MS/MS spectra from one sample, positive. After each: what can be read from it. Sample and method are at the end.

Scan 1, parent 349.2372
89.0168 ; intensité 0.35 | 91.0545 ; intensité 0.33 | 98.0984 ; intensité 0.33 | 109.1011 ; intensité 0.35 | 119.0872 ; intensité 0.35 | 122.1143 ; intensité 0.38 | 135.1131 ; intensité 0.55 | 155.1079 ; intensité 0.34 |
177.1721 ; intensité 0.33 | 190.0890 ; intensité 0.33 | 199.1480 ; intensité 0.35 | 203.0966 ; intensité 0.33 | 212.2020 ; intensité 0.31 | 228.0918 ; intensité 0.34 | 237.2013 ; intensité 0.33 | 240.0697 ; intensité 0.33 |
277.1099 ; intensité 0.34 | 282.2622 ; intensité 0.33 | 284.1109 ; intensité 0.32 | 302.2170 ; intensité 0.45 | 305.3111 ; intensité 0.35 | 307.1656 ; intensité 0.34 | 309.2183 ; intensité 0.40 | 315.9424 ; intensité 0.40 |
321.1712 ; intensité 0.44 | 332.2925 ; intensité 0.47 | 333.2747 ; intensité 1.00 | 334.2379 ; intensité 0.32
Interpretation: Tentative composition C21H33O4+. This spectrum alone may not be enough to confirm it. RT 409 s.

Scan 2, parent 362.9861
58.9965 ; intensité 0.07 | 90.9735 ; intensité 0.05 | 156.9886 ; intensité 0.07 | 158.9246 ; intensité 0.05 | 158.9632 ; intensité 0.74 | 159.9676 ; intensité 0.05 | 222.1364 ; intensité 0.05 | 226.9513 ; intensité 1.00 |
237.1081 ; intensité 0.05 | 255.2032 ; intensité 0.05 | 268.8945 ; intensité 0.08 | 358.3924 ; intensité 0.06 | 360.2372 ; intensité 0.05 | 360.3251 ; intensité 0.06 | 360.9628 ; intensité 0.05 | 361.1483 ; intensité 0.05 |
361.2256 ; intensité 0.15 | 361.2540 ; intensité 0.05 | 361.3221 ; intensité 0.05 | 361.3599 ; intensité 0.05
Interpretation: Likely inorganic or metal-containing ion. RT 660 s.

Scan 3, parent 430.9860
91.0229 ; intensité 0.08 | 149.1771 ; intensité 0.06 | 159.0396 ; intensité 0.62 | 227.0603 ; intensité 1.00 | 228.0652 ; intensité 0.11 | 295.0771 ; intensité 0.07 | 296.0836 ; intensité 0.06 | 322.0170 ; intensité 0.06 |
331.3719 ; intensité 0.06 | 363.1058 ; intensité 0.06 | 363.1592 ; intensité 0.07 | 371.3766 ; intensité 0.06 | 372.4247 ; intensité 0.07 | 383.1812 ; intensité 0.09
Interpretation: Likely inorganic or metal-containing ion. This scan alone may not settle the call. RT 716 s.

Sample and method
Organism: Cyanobacteria
Acquired on: maXis
Preparation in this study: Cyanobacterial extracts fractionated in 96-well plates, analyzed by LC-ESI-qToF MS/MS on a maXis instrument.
Method: LC-ESI-qToF MS/MS, maXis
Study: Cyanobacteria
